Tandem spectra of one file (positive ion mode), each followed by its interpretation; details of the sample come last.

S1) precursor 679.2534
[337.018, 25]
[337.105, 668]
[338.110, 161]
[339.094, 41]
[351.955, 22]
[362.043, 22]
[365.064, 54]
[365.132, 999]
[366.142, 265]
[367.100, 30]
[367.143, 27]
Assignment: Ranked ion formulas (unconfirmed): C33H43O15+ 0.27. Observed at 149 s.

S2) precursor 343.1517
[105.026, 195]
[106.030, 52]
[163.006, 52]
[163.075, 999] [C10H11O2+ loss of C10H12O3]
[164.077, 100]
[223.084, 30]
[233.074, 60]
[283.072, 40]
[303.016, 22]
[316.071, 34]
[324.998, 38]
[326.013, 50]
[341.212, 39]
[341.260, 45]
Assignment: [M+H]+ of C20H22O5, probably Di(propylene glycol) dibenzoate, CC(COCC(C)OC(=O)c1ccccc1)OC(=O)c1ccccc1. Observed at 185 s.
Candidates for C20H22O5 [M+H]+, with the chance of each: Di(propylene glycol) dibenzoate, CC(COCC(C)OC(=O)c1ccccc1)OC(=O)c1ccccc1 72% | none of these 28%

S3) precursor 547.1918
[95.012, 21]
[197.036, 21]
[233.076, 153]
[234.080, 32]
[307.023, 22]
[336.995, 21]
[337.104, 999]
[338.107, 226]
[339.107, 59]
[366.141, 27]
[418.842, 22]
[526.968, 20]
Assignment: Ranked ion formulas (unconfirmed): C26H31N2O11+ 0.10. Observed at 166 s.

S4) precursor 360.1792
[105.031, 176]
[163.032, 112]
[163.075, 999] [C10H11O2+ loss of C10H15NO3]
[163.997, 26]
[164.074, 204]
[165.011, 24]
[294.131, 61] [C15H20NO5+ loss of C5H6]
[312.882, 32]
[315.116, 36]
[321.195, 38]
[321.269, 42]
[331.876, 51]
[339.221, 67]
[343.158, 43] [C20H23O5+ loss of NH3]
[343.239, 69]
[355.173, 41]
[357.220, 45]
Assignment: Ion formula probably C20H26NO5+. This scan alone may not settle the call. Observed at 167 s.

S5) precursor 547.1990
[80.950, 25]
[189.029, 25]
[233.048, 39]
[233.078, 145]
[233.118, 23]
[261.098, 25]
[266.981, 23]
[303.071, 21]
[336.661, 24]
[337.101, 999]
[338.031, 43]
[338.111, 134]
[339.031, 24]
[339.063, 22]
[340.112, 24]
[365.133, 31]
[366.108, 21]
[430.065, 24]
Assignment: Ranked ion formulas (unconfirmed): C32H32KN2O4+ 0.10. Observed at 167 s.

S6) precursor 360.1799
[163.015, 93]
[163.074, 999] [C10H11O2+ loss of C10H15NO3]
[164.082, 255]
[216.950, 65]
[282.844, 116]
[313.182, 78]
[313.965, 76]
[319.003, 52]
[335.166, 63]
[338.201, 55]
[339.202, 41]
[343.151, 88] [C20H23O5+ loss of NH3]
Assignment: Ion formula probably C20H26NO5+. This scan alone may not settle the call. Observed at 164 s.

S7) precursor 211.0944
[105.018, 206] [C3H5O4+ loss of C8H10]
[109.101, 100] [C8H13+ loss of C3H2O4]
[149.061, 999] [C9H9O2+ loss of C2H6O2]
[164.018, 80]
[211.094, 296] [precursor]
Assignment: [M+H]+ of C11H14O4, probably 2-(2-Hydroxyethoxy)ethyl benzoate, O=C(OCCOCCO)c1ccccc1. This scan alone may not settle the call. Observed at 151 s.
Candidates for C11H14O4 [M+H]+, with the chance of each: 2-(2-Hydroxyethoxy)ethyl benzoate, O=C(OCCOCCO)c1ccccc1 74% | none of these 26%

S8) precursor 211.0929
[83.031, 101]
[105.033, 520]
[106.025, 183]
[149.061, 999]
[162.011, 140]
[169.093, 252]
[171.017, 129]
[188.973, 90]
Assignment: Ion formula probably C9H16NaO4+. Another ion of the same compound would help confirm this. Observed at 186 s.

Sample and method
Mass spectrometer: maXis
Run type: blank
Method: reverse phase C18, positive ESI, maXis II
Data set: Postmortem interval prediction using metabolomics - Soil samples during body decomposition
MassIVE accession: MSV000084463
